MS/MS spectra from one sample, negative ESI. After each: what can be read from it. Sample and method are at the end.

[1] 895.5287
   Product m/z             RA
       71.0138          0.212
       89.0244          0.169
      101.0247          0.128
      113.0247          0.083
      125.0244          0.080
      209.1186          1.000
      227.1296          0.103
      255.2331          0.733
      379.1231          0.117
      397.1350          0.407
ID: Tentative composition C44H79O18-. Energy setting: 27.5.
Annotated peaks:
  m/z 71.0138 C3H3O2-
  m/z 89.0244 C3H5O3-
  m/z 101.0247 C4H5O3-
  m/z 113.0247 C5H5O3-
  m/z 125.0244 C6H5O3-
  m/z 209.1186 C12H17O3-
  m/z 227.1296 C12H19O4-
  m/z 255.2331 C16H31O2-
  m/z 397.1350 C15H25O12-

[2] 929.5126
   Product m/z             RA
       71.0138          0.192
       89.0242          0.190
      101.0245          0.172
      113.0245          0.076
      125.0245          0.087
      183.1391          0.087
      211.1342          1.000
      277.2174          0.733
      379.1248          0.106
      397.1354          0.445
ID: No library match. Formula: undetermined. By mass alone: 125.0245 C6H5O3-, 113.0245 C5H5O3-, 101.0245 C4H5O3-, 89.0242 C3H5O3-, 71.0138 C3H3O2-. Energy setting: 27.5.

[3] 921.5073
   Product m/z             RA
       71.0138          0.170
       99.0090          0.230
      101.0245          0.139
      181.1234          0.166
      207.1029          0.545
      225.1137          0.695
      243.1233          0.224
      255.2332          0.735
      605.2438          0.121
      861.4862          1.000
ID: Tentative composition C45H77O19-. Energy setting: 27.5.
Annotated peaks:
  m/z 71.0138 C3H3O2-
  m/z 99.0090 C4H3O3-
  m/z 101.0245 C4H5O3-
  m/z 181.1234 C11H17O2-
  m/z 207.1029 C12H15O3-
  m/z 225.1137 C12H17O4-
  m/z 243.1233 C12H19O5-
  m/z 255.2332 C16H31O2-
  m/z 605.2438 C27H41O15-
  m/z 861.4862 C43H73O17- loss of C2H4O2

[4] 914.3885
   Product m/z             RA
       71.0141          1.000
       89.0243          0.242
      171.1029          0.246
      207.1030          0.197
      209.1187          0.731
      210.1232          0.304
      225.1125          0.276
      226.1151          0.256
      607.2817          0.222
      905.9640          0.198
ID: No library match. Formula: undetermined. By mass alone: 171.1029 C9H15O3-, 89.0243 C3H5O3-, 71.0141 C3H3O2-. Energy setting: 27.5.

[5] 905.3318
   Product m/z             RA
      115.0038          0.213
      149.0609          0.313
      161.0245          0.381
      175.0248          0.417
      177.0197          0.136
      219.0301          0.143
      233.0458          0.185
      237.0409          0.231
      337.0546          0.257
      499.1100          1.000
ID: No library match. Formula: undetermined. By mass alone: 115.0038 C4H3O4-. Energy setting: 27.5.

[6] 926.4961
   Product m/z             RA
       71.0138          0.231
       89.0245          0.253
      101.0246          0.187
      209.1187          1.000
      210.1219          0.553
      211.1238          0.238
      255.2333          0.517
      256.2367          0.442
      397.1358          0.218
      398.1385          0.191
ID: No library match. Formula: undetermined. By mass alone: 101.0246 C4H5O3-, 89.0245 C3H5O3-, 71.0138 C3H3O2-. Energy setting: 27.5.

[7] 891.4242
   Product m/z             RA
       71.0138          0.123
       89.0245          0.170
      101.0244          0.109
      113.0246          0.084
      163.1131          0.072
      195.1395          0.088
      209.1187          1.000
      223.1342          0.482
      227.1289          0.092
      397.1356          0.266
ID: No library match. Formula: undetermined. By mass alone: 163.1131 C11H15O-, 113.0246 C5H5O3-, 101.0244 C4H5O3-, 89.0245 C3H5O3-, 71.0138 C3H3O2-. Energy setting: 27.5.

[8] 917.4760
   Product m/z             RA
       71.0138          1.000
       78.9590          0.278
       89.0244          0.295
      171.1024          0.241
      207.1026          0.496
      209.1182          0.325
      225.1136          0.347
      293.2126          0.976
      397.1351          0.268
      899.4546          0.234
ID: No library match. Formula: undetermined. By mass alone: 89.0244 C3H5O3-, 71.0138 C3H3O2-. Energy setting: 27.5.

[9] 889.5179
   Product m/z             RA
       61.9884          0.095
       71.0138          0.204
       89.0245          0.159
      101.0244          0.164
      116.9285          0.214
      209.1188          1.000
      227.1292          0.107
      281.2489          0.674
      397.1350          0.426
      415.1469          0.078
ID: Tentative composition C45H77O17-. Energy setting: 27.5.
Annotated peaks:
  m/z 71.0138 C3H3O2-
  m/z 89.0245 C3H5O3-
  m/z 101.0244 C4H5O3-
  m/z 209.1188 C12H17O3-
  m/z 227.1292 C12H19O4-
  m/z 281.2489 C18H33O2-
  m/z 397.1350 C15H25O12-
  m/z 415.1469 C15H27O13-

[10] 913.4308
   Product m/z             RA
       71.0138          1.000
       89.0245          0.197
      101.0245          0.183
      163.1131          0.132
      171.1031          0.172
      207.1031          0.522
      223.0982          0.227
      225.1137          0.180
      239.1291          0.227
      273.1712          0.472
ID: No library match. Formula: undetermined. By mass alone: 171.1031 C9H15O3-, 163.1131 C11H15O-, 101.0245 C4H5O3-, 89.0245 C3H5O3-, 71.0138 C3H3O2-. Energy setting: 27.5.

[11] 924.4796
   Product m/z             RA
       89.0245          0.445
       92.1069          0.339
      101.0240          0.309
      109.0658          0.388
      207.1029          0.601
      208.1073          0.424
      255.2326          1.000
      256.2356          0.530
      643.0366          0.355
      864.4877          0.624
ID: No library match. Formula: undetermined. By mass alone: 109.0658 C7H9O-, 101.0240 C4H5O3-, 89.0245 C3H5O3-. Energy setting: 27.5.

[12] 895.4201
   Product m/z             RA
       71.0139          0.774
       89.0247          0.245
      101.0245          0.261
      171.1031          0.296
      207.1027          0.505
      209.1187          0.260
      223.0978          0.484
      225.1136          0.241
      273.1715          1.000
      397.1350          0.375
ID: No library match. Formula: undetermined. By mass alone: 171.1031 C9H15O3-, 101.0245 C4H5O3-, 89.0247 C3H5O3-, 71.0139 C3H3O2-. Energy setting: 27.5.

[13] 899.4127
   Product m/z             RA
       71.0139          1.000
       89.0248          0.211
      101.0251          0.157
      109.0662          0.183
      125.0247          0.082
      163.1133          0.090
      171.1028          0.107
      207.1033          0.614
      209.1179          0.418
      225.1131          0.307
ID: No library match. Formula: undetermined. By mass alone: 171.1028 C9H15O3-, 163.1133 C11H15O-, 125.0247 C6H5O3-, 109.0662 C7H9O-, 101.0251 C4H5O3-, 89.0248 C3H5O3-, 71.0139 C3H3O2-. Energy setting: 27.5.

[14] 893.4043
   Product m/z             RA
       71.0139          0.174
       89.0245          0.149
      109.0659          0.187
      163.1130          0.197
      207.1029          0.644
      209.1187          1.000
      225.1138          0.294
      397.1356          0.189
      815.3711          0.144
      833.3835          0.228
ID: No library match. Formula: undetermined. Losses from the precursor: C2H4O2 to 833.3835. By mass alone: 163.1130 C11H15O-, 109.0659 C7H9O-, 89.0245 C3H5O3-, 71.0139 C3H3O2-. Energy setting: 27.5.

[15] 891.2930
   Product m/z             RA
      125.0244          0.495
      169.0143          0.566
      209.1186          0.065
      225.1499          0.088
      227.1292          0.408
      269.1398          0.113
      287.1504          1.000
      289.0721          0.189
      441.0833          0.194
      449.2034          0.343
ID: Tentative composition C42H51O21-. Energy setting: 27.5.
Annotated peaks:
  m/z 125.0244 C6H5O3-
  m/z 169.0143 C7H5O5-
  m/z 209.1186 C12H17O3-
  m/z 225.1499 C13H21O3-
  m/z 227.1292 C12H19O4-
  m/z 269.1398 C14H21O5-
  m/z 287.1504 C14H23O6-
  m/z 289.0721 C15H13O6-
  m/z 441.0833 C22H17O10-
  m/z 449.2034 C20H33O11-

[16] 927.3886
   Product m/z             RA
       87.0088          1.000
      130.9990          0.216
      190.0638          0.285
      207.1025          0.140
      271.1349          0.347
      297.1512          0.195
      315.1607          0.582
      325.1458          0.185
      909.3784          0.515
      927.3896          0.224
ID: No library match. Formula: undetermined. Losses from the precursor: H2O to 909.3784. By mass alone: 87.0088 C3H3O3-. Energy setting: 27.5.

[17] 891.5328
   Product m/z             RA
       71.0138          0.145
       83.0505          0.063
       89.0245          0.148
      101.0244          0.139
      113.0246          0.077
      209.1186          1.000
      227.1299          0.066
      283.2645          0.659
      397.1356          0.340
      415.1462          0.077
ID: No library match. Formula: undetermined. By mass alone: 113.0246 C5H5O3-, 101.0244 C4H5O3-, 89.0245 C3H5O3-, 83.0505 C5H7O-, 71.0138 C3H3O2-. Energy setting: 27.5.

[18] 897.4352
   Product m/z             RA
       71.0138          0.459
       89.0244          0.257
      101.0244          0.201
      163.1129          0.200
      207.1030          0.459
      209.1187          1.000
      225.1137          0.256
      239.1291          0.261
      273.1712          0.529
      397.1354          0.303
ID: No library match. Formula: undetermined. By mass alone: 163.1129 C11H15O-, 101.0244 C4H5O3-, 89.0244 C3H5O3-, 71.0138 C3H3O2-. Energy setting: 27.5.

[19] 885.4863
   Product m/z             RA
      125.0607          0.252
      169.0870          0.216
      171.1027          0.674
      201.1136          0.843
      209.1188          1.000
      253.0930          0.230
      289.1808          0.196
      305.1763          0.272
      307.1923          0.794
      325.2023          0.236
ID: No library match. Formula: undetermined. By mass alone: 171.1027 C9H15O3-, 125.0607 C7H9O2-. Energy setting: 27.5.

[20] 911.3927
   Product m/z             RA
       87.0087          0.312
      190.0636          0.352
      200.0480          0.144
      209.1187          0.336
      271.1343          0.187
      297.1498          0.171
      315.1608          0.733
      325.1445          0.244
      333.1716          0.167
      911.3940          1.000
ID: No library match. Formula: undetermined. By mass alone: 87.0087 C3H3O3-. Energy setting: 27.5.

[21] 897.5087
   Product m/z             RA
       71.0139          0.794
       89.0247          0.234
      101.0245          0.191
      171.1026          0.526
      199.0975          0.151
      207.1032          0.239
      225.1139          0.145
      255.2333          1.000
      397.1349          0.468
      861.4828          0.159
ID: Ion C43H77O19-, likely [M-H]- of C43H78O19; structure open. Energy setting: 27.5.
Annotated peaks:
  m/z 71.0139 C3H3O2-
  m/z 89.0247 C3H5O3-
  m/z 101.0245 C4H5O3-
  m/z 171.1026 C9H15O3-
  m/z 199.0975 C10H15O4-
  m/z 207.1032 C12H15O3-
  m/z 225.1139 C12H17O4-
  m/z 255.2333 C16H31O2-
  m/z 397.1349 C15H25O12-
  m/z 861.4828 C43H73O17- loss of 2 H2O

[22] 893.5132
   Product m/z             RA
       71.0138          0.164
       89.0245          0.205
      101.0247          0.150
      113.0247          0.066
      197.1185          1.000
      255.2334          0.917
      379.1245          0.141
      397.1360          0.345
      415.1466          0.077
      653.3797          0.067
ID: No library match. Formula: undetermined. By mass alone: 113.0247 C5H5O3-, 101.0247 C4H5O3-, 89.0245 C3H5O3-, 71.0138 C3H3O2-. Energy setting: 27.5.

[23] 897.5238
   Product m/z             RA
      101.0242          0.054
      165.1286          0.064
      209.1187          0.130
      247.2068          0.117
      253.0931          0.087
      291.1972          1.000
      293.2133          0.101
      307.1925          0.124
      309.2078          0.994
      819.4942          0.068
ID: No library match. Formula: undetermined. By mass alone: 165.1286 C11H17O-, 101.0242 C4H5O3-. Energy setting: 27.5.

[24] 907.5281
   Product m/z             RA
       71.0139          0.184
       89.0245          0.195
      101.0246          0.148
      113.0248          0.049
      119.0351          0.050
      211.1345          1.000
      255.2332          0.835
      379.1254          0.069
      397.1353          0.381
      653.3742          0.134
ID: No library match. Formula: undetermined. By mass alone: 101.0246 C4H5O3-, 89.0245 C3H5O3-, 71.0139 C3H3O2-. Energy setting: 27.5.

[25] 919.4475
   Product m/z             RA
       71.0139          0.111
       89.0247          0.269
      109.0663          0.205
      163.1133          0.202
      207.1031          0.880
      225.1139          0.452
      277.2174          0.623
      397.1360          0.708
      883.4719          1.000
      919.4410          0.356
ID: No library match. Formula: undetermined. Losses from the precursor: HCl to 883.4719. By mass alone: 163.1133 C11H15O-, 109.0663 C7H9O-, 89.0247 C3H5O3-, 71.0139 C3H3O2-. Energy setting: 27.5.

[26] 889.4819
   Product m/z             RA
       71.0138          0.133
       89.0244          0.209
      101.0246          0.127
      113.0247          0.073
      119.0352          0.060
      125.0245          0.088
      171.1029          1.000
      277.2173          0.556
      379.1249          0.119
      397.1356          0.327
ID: Tentative composition C44H73O18-. Energy setting: 27.5.
Annotated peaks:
  m/z 71.0138 C3H3O2-
  m/z 89.0244 C3H5O3-
  m/z 101.0246 C4H5O3-
  m/z 113.0247 C5H5O3-
  m/z 119.0352 C4H7O4-
  m/z 125.0245 C6H5O3-
  m/z 171.1029 C9H15O3-
  m/z 277.2173 C18H29O2-
  m/z 379.1249 C15H23O11-
  m/z 397.1356 C15H25O12-

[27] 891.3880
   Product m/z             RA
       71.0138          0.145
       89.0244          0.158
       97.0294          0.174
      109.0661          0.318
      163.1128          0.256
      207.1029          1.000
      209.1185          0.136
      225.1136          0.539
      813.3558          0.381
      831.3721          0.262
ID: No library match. Formula: undetermined. By mass alone: 163.1128 C11H15O-, 109.0661 C7H9O-, 97.0294 C5H5O2-, 89.0244 C3H5O3-, 71.0138 C3H3O2-. Energy setting: 27.5.

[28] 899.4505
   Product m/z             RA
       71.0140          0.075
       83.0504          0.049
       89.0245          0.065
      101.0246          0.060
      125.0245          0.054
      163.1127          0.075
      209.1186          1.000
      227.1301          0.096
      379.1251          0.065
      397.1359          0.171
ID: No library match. Formula: undetermined. By mass alone: 125.0245 C6H5O3-, 101.0246 C4H5O3-, 89.0245 C3H5O3-, 71.0140 C3H3O2-. Energy setting: 27.5.

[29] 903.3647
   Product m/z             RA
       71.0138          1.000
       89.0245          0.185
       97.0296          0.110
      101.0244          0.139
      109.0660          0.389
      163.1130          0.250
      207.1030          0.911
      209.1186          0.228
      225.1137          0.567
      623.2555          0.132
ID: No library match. Formula: undetermined. By mass alone: 163.1130 C11H15O-, 109.0660 C7H9O-, 101.0244 C4H5O3-, 97.0296 C5H5O2-, 89.0245 C3H5O3-, 71.0138 C3H3O2-. Energy setting: 27.5.

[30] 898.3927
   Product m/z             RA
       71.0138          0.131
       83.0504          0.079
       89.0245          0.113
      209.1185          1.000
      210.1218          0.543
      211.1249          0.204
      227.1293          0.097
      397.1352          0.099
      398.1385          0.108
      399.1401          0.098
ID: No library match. Formula: undetermined. By mass alone: 89.0245 C3H5O3-, 83.0504 C5H7O-, 71.0138 C3H3O2-. Energy setting: 27.5.

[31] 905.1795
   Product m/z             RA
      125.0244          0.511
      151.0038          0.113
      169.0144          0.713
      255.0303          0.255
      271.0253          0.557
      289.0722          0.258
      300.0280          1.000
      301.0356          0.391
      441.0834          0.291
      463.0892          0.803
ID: Tentative composition C43H37O22-. Energy setting: 27.5.
Annotated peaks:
  m/z 125.0244 C6H5O3-
  m/z 169.0144 C7H5O5-
  m/z 289.0722 C15H13O6-
  m/z 300.0280 C15H8O7-•
  m/z 301.0356 C15H9O7-
  m/z 441.0834 C22H17O10-
  m/z 463.0892 C21H19O12-

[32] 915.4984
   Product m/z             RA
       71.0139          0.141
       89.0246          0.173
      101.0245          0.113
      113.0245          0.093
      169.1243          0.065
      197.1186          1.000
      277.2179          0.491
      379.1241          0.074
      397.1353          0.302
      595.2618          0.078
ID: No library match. Formula: undetermined. By mass alone: 113.0245 C5H5O3-, 101.0245 C4H5O3-, 89.0246 C3H5O3-, 71.0139 C3H3O2-. Energy setting: 27.5.

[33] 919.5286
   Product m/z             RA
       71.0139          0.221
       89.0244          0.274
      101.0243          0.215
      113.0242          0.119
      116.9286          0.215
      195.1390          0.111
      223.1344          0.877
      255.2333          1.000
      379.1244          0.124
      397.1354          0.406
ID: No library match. Formula: undetermined. By mass alone: 113.0242 C5H5O3-, 101.0243 C4H5O3-, 89.0244 C3H5O3-, 71.0139 C3H3O2-. Energy setting: 27.5.

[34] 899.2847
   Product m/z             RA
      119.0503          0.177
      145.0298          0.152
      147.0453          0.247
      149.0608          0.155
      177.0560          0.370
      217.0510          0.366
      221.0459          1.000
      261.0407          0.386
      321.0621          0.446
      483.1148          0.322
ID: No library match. Formula: undetermined. Energy setting: 27.5.

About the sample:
Organism listed for the study: Cercis glabra
MS platform: Q Exactive
Dataset: Reference metabolome of Cercis glabra, several tissues, redundant spectra removed
